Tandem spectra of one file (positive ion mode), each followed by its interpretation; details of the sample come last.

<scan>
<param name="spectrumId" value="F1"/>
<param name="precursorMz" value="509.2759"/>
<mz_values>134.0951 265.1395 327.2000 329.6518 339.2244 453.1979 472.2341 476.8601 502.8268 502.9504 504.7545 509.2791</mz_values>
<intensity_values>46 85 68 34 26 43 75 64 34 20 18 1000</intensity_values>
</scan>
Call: Tentative composition C29H43NaO4P+. This ion alone may not settle the call. Eluted at 6.9 min.

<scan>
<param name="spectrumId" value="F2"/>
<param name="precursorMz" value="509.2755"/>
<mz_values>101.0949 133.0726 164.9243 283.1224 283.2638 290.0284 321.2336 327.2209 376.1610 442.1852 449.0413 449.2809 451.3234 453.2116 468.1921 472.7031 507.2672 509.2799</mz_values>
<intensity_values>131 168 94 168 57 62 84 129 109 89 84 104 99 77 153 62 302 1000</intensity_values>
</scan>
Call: Tentative composition C29H43NaO4P+. This ion alone may not settle the call. Eluted at 6.9 min.

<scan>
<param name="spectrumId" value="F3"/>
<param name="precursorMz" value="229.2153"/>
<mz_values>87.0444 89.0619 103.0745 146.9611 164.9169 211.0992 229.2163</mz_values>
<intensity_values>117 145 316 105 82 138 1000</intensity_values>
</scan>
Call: Likely formula C14H28O2 ([M+H]+, ion C14H29O2+). Eluted at 7.0 min.

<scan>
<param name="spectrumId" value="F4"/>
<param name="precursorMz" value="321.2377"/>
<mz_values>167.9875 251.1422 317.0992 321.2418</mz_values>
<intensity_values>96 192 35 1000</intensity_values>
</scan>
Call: Tentative composition C20H33O3+. This scan alone may not settle the call. Eluted at 7.0 min.

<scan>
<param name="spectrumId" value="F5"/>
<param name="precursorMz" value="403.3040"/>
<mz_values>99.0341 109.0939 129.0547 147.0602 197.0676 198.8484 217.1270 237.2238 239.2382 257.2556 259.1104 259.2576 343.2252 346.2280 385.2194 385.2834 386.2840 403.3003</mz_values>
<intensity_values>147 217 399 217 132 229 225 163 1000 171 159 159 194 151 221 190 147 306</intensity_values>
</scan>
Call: Tentative composition C22H43O6+. This scan alone may not settle the call. Some main peaks are unassigned, so the spectrum may be mixed. Eluted at 7.0 min.

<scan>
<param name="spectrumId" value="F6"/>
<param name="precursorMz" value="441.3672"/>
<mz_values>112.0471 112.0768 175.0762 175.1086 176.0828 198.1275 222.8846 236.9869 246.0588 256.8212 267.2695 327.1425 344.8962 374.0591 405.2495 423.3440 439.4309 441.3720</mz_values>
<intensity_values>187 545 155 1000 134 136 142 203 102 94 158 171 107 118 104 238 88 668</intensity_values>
<ann>"" "C6H10NO+" "C11H11O2+" "C7H15N2O3+" "" "C14H16N+" "" "" "" "" "C18H35O+" "" "" "" "" "" "" "precursor"</ann>
</scan>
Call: [M+H]+ of C25H48N2O4; a weak lead is 6-(dodecanoylamino)-2-(heptanoylamino)hexanoic acid, CCCCCCCCCCCC(=O)NCCCCC(NC(=O)CCCCCC)C(=O)O or something close to it. This scan alone may not settle the call. Eluted at 7.1 min.

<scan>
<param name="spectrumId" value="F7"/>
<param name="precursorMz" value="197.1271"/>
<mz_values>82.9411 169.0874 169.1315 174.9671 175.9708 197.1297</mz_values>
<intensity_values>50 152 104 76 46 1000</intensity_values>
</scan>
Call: Tentative composition C10H17N2O2+. This scan alone may not settle the call. Eluted at 7.2 min.

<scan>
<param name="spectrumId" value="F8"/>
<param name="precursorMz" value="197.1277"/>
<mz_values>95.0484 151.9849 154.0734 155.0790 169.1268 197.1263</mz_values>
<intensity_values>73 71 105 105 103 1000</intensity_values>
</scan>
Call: Tentative composition C10H17N2O2+. This scan alone may not settle the call. Eluted at 7.2 min.

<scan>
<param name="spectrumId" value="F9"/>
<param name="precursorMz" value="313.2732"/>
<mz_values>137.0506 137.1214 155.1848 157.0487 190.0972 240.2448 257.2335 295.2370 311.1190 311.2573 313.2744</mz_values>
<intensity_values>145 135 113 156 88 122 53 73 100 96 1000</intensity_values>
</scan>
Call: Tentative composition C19H37O3+. This scan alone may not settle the call. Eluted at 7.2 min.

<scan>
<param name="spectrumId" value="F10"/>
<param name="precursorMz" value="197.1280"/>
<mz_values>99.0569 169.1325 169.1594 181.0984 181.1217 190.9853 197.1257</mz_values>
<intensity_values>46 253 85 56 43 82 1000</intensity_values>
<ann>"C4H7N2O+ loss of C6H10O" "C9H17N2O+ loss of CO" "" "C9H13N2O2+ loss of CH4" "" "" ""</ann>
</scan>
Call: Tentative composition C10H17N2O2+. Eluted at 7.2 min.

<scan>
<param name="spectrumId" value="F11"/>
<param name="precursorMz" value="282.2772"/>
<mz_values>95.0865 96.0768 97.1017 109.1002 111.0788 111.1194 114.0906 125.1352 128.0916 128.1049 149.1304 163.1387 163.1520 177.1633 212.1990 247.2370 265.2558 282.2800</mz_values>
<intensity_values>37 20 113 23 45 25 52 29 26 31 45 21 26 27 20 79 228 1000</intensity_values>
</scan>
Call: Composition C18H36NO+; not identified further. Eluted at 7.2 min.

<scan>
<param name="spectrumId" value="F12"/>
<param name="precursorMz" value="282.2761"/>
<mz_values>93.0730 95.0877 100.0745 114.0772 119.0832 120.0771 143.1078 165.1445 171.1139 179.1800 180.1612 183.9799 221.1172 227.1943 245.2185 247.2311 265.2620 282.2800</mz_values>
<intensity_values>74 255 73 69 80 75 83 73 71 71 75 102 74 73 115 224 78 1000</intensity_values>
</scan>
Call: Composition C18H36NO+; not identified further. This scan alone may not settle the call. Eluted at 7.3 min.

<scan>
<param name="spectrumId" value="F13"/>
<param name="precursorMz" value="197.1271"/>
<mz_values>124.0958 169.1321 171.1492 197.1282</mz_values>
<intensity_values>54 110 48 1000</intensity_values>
<ann>"" "C9H17N2O+ loss of CO" "" "precursor"</ann>
</scan>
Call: Likely formula C10H16N2O2 ([M+H]+, ion C10H17N2O2+). This scan alone may not settle the call. Eluted at 7.4 min.

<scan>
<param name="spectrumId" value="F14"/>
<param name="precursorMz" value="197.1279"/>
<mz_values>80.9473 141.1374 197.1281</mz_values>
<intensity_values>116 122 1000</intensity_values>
<ann>"" "C8H17N2+ loss of C2O2" "precursor"</ann>
</scan>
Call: Likely formula C10H16N2O2 ([M+H]+, ion C10H17N2O2+). This scan alone may not settle the call. Eluted at 7.4 min.

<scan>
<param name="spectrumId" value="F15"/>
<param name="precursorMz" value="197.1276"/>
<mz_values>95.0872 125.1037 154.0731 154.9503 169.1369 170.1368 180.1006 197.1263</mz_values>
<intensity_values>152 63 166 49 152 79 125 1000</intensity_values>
<ann>"C7H11+" "" "" "" "" "" "C10H14NO2+ loss of NH3" "precursor"</ann>
</scan>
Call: Tentative composition C10H17N2O2+. Eluted at 7.5 min.

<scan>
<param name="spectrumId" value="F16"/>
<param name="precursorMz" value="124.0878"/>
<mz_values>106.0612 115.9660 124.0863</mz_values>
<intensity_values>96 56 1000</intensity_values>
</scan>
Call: Tentative composition C6H10N3+. Possibly formed in the source. Eluted at 7.6 min.

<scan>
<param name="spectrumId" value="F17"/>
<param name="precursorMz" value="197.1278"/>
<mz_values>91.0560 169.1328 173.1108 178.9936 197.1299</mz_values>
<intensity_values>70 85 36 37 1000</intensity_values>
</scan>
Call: Tentative composition C10H17N2O2+. Eluted at 7.6 min.

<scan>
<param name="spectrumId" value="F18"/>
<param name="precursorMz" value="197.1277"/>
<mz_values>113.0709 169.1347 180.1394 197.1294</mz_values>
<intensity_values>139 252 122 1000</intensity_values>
<ann>"C5H9N2O+ loss of C5H8O" "C9H17N2O+ loss of CO" "" "precursor"</ann>
</scan>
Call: Tentative composition C10H17N2O2+. Eluted at 7.6 min.

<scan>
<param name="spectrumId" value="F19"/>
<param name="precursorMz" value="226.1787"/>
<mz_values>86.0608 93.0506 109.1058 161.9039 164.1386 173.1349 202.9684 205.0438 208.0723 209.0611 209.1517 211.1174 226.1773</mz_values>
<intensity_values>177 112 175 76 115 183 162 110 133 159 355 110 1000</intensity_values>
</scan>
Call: Tentative composition C13H24NO2+. This scan alone may not settle the call. Eluted at 7.7 min.

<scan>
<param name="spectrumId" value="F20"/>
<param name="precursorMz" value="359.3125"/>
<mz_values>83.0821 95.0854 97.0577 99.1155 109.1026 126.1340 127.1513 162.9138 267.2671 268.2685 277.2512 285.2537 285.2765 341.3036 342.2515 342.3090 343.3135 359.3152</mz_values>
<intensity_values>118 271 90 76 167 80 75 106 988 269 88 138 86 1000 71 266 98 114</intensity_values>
<ann>"" "C7H11+" "" "C7H15+" "C8H13+" "" "" "" "C18H35O+ loss of C3H8O3" "" "C19H33O+ loss of C2H10O3" "" "C18H37O2+ loss of C3H6O2" "C21H41O3+ loss of H2O" "" "" "" "precursor"</ann>
</scan>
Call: Probably MG 18:0, C21H42O4, as [M+H]+. Eluted at 7.7 min.

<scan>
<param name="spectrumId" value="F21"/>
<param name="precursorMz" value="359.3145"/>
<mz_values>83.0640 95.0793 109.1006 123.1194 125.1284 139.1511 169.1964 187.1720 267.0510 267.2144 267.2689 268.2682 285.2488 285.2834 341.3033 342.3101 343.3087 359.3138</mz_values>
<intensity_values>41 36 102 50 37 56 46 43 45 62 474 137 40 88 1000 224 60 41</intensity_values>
<ann>"" "" "C8H13+" "" "" "" "C12H25+" "" "" "" "C18H35O+ loss of C3H8O3" "" "" "" "C21H41O3+ loss of H2O" "" "" "precursor"</ann>
</scan>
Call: Tentatively the lipid MG 18:0 (C21H42O4, [M+H]+). This scan alone may not settle the call. Eluted at 7.8 min.

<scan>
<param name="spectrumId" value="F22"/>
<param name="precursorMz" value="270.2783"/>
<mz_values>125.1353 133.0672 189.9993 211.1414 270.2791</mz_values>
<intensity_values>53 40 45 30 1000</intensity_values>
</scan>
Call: Tentative composition C17H36NO+. This scan alone may not settle the call. Eluted at 7.8 min.

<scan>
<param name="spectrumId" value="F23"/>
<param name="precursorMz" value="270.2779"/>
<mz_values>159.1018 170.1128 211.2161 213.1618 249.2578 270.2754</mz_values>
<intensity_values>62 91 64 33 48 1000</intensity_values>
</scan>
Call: Tentative composition C17H36NO+. This scan alone may not settle the call. Eluted at 7.8 min.

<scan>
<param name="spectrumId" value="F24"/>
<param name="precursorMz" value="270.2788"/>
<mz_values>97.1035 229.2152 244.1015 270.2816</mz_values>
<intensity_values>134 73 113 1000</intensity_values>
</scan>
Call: Tentative composition C17H36NO+. This scan alone may not settle the call. Eluted at 7.8 min.

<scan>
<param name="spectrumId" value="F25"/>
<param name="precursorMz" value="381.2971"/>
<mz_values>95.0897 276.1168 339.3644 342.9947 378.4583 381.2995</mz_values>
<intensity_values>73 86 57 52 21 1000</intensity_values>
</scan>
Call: Composition C21H42NaO4+; not identified further. This ion alone may not settle the call. Eluted at 7.8 min.

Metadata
Organism: Staphylococcus epidermidis
Mass spectrometer: maXis
Material: bacterial culture supernatant extract
Medium: Tryptic Soy Broth
Setting: healthy human skin isolate
Extract: methanol
Project: Staphylococcus healthy skin isolates
